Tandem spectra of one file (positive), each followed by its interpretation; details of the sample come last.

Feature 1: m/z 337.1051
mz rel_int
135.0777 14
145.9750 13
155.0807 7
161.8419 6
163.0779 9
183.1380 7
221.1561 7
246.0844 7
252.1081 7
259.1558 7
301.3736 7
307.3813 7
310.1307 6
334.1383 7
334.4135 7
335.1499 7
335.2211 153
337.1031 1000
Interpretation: Ion formula C18H18NaO5+; adduct and structure open. This ion alone may not settle the call. Observed at 6.0 min.

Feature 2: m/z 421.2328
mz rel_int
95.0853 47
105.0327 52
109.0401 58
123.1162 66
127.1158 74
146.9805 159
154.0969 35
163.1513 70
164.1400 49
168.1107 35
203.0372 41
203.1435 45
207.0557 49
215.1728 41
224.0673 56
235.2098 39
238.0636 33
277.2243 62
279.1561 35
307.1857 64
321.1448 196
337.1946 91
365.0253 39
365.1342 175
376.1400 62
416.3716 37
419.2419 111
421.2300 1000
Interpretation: Best ion formula, uncertain: C18H39NaO7P+. This scan alone may not settle the call. Observed at 6.0 min.

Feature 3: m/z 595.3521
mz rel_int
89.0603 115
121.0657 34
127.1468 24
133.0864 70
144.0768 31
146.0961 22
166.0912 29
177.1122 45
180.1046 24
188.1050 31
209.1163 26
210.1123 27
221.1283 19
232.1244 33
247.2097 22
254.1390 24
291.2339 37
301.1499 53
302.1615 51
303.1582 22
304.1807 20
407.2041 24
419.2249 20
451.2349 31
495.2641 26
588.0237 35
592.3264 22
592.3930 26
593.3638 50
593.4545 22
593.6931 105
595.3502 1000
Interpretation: Low-mass fragments fit 146.0961 C10H12N+, 144.0768 C5H10N3O2+, 133.0864 C6H13O3+, 89.0603 C4H9O2+. Often a marker: 133.0864 (polyethylene glycol unit), 89.0603 (polyethylene glycol unit); isomers are possible. Observed at 6.1 min.

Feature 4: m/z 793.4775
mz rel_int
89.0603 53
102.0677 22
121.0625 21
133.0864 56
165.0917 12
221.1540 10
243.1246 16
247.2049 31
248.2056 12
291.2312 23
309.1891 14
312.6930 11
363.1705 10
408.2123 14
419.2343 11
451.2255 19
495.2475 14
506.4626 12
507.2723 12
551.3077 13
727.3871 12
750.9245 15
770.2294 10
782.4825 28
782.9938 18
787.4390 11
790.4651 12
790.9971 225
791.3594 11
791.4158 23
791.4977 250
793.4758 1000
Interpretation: Low-mass fragments fit 133.0864 C6H13O3+, 89.0603 C4H9O2+. Often a marker: 133.0864 (polyethylene glycol unit), 89.0603 (polyethylene glycol unit); isomers are possible. Observed at 6.1 min.

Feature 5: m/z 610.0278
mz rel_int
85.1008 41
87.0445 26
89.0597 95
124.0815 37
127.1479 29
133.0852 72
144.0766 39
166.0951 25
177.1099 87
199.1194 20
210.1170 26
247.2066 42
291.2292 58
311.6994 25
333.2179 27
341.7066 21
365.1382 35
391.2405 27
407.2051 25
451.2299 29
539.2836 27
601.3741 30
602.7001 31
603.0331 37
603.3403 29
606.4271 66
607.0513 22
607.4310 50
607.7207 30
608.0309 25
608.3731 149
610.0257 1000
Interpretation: Low-mass fragments fit 144.0766 C5H10N3O2+, 127.1479 C9H19+, 89.0597 C4H9O2+, 87.0445 C4H7O2+, 85.1008 C6H13+. Often a marker: 89.0597 (polyethylene glycol unit); isomers are possible. Observed at 6.1 min.

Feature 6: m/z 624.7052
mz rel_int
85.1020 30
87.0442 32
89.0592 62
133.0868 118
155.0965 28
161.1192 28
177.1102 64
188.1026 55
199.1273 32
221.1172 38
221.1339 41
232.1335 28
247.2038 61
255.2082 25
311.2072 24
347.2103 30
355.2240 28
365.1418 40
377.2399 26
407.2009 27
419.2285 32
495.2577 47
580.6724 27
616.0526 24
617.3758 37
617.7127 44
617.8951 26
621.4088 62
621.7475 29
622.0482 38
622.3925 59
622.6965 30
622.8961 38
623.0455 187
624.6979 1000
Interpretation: Low-mass fragments fit 89.0592 C4H9O2+, 87.0442 C4H7O2+. Often a marker: 89.0592 (polyethylene glycol unit); isomers are possible. Observed at 6.1 min.

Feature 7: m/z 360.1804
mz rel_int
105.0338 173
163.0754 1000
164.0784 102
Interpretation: Tentatively Di(propylene glycol) dibenzoate, CC(COCC(C)OC(=O)c1ccccc1)OC(=O)c1ccccc1 (C20H22O5, [M+NH4]+). Confidence 0.51. Observed at 6.0 min.
Annotated peaks: 163.0754 C10H11O2+; 105.0338 C7H5O+
Structure candidates for C20H22O5 [M+NH4]+, most likely first: Di(propylene glycol) dibenzoate, CC(COCC(C)OC(=O)c1ccccc1)OC(=O)c1ccccc1 0.51; 2-(2-benzoyloxypropoxy)propyl benzoate, CC(COC(=O)c1ccccc1)OCC(C)OC(=O)c1ccccc1 0.14; 2-(1-benzoyloxypropan-2-yloxy)propyl benzoate, CC(COC(=O)c1ccccc1)OC(C)COC(=O)c1ccccc1 0.06; 3-(3-benzoyloxypropoxy)propyl benzoate, O=C(OCCCOCCCOC(=O)c1ccccc1)c1ccccc1 0.04; not listed 0.25

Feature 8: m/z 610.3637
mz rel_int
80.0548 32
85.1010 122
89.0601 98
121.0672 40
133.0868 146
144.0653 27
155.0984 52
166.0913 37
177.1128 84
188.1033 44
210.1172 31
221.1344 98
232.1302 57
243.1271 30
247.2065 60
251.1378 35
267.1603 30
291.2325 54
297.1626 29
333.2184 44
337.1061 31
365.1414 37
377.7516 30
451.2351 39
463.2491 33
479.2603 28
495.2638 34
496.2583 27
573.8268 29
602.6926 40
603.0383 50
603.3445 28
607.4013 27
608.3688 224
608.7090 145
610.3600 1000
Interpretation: Low-mass fragments fit 144.0653 C6H10NO3+, 89.0601 C4H9O2+, 85.1010 C6H13+. Often a marker: 89.0601 (polyethylene glycol unit); isomers are possible. Observed at 6.1 min.

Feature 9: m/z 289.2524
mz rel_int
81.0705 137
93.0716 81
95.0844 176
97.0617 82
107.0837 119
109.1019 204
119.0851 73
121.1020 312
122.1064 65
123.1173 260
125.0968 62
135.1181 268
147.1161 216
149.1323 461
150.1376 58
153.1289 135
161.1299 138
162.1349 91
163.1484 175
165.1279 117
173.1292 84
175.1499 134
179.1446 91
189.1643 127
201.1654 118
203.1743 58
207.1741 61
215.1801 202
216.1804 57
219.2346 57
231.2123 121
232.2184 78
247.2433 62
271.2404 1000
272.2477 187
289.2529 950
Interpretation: Ion formula C20H33O+; adduct and structure open. This scan alone may not settle the call. Observed at 5.9 min.

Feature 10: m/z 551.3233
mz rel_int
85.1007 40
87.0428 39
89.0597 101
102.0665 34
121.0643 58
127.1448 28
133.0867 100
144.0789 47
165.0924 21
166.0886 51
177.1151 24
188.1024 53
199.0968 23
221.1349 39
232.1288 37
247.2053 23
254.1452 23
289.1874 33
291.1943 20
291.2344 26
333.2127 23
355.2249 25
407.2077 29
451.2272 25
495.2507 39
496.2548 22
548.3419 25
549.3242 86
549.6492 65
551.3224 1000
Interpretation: Low-mass fragments fit 89.0597 C4H9O2+, 85.1007 C6H13+. Often a marker: 89.0597 (polyethylene glycol unit); isomers are possible. Observed at 6.1 min.

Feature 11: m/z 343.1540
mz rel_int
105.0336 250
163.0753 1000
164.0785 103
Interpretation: Likely Di(propylene glycol) dibenzoate, CC(COCC(C)OC(=O)c1ccccc1)OC(=O)c1ccccc1 or a close isomer (C20H22O5, [M+H]+). Class: Benzene and substituted derivatives. Confidence 0.84. Observed at 6.0 min.
Annotated peaks: 163.0753 C10H11O2+; 105.0336 C7H5O+
Structure candidates for C20H22O5 [M+H]+, most likely first: Di(propylene glycol) dibenzoate, CC(COCC(C)OC(=O)c1ccccc1)OC(=O)c1ccccc1 0.34; 2-(2-benzoyloxypropoxy)propyl benzoate, CC(COC(=O)c1ccccc1)OCC(C)OC(=O)c1ccccc1 0.11; 3-(3-benzoyloxypropoxy)propyl benzoate, O=C(OCCCOCCCOC(=O)c1ccccc1)c1ccccc1 0.10; 2-(1-benzoyloxypropan-2-yloxy)propyl benzoate, CC(COC(=O)c1ccccc1)OC(C)COC(=O)c1ccccc1 0.09; not listed 0.36

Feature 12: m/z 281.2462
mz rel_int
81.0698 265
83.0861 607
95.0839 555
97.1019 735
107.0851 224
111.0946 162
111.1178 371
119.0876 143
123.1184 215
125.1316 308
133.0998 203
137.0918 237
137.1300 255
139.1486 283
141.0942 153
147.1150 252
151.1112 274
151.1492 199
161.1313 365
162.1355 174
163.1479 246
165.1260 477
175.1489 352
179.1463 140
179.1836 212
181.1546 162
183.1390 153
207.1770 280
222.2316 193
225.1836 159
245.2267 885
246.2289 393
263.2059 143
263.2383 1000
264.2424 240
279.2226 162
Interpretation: Ion formula C18H33O2+; adduct and structure open. This scan alone may not settle the call. Observed at 6.1 min.

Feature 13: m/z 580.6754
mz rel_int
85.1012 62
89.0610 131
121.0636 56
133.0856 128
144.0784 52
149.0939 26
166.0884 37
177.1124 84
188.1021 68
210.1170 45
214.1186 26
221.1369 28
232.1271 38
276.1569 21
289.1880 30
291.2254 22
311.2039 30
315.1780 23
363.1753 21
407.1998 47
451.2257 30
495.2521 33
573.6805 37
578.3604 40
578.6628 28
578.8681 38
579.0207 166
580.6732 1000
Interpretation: Low-mass fragments fit 133.0856 C6H13O3+, 85.1012 C6H13+. Often a marker: 133.0856 (polyethylene glycol unit); isomers are possible. Observed at 6.1 min.

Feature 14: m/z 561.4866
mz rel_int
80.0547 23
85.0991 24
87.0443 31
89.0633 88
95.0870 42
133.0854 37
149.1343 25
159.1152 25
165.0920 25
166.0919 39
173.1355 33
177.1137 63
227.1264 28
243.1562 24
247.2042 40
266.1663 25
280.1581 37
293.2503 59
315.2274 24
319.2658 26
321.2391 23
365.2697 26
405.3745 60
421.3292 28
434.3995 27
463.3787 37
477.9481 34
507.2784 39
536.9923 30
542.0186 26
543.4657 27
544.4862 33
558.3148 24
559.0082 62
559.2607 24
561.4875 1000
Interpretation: Best ion formula, uncertain: C36H65O4+. This scan alone may not settle the call. Observed at 6.1 min.

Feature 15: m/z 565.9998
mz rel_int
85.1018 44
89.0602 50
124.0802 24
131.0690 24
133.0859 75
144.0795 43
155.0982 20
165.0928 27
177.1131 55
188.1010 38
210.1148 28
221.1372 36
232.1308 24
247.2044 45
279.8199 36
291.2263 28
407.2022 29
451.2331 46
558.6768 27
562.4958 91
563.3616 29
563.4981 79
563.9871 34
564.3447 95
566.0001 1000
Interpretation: Low-mass fragments fit 133.0859 C6H13O3+, 89.0602 C4H9O2+, 85.1018 C6H13+. Often a marker: 133.0859 (polyethylene glycol unit), 89.0602 (polyethylene glycol unit); isomers are possible. Observed at 6.1 min.

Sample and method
Species: Homo sapiens
Instrument: maXis
Material: feces
Study: Danone fermentation study
MassIVE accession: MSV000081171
